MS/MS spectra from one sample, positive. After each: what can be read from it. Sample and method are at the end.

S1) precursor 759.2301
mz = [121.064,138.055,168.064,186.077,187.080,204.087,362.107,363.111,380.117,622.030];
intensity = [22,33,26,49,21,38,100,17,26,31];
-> Tentative composition C28H43N2O22+. Confidence 0.80. Eluted at 24 s.
Fragment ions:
- 380.117 = C14H22NO11+
- 362.107 = C14H20NO10+
- 204.087 = C8H14NO5+
- 186.077 = C8H12NO4+
- 168.064 = C8H10NO3+
- 138.055 = C7H8NO2+
- 121.064 = C8H9O+

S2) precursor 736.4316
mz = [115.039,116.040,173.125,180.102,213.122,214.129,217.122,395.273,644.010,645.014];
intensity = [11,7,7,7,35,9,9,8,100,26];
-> Small ions: 115.039 C5H7O3+. No confident formula. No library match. Eluted at 242 s.

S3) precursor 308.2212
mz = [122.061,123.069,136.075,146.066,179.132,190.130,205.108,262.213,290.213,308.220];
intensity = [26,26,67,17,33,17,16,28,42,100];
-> Likely formula C18H29NO3 ([M+H]+, ion C18H30NO3+). Eluted at 275 s.

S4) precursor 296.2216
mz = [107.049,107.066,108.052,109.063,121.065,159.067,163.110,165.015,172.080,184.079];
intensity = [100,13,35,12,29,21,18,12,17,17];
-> Tentative composition C17H30NO3+. Eluted at 390 s.

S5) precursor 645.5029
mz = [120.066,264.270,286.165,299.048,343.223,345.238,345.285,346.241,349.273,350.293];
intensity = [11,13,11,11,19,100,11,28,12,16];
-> Small ions: 120.066 C4H10NO3+. Candidate ion formulas, none certain: C35H69N2O8+ (score 0.08, explains 84%). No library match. Eluted at 461 s.

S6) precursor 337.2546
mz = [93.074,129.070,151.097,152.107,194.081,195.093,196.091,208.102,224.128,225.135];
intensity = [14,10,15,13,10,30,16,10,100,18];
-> Small ions: 129.070 C10H9+. No confident formula. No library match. Eluted at 506 s.

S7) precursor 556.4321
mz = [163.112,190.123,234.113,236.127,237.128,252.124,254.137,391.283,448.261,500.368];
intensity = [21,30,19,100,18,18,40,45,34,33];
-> Losses from the precursor: C4H8 to 500.368. No confident formula. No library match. Eluted at 585 s.

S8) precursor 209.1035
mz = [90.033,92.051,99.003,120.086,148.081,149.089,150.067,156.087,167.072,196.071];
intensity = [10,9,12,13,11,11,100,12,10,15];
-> Tentative composition C9H13N4O2+. A better scan would help confirm this. Confidence 0.78. Eluted at 630 s.
Fragment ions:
- 150.067 = C7H8N3O+ (loss of C2H5NO)
- 92.051 = C6H6N+
- 90.033 = C6H4N+

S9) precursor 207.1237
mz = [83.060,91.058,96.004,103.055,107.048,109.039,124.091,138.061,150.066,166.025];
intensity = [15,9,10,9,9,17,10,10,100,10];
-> Candidate ion formulas, none certain: C10H15N4O+ (score 0.36, explains 51%). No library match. Eluted at 721 s.

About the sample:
Organism listed for the study: Homo sapiens
Instrument: maXis
Preparation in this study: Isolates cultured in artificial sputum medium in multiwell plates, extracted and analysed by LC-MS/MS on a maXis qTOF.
Medium: artificial sputum medium
Material: culture
Title: CF Strains ASM Media
Tags: Cystic Fibrosis, isolates, pathogen
MassIVE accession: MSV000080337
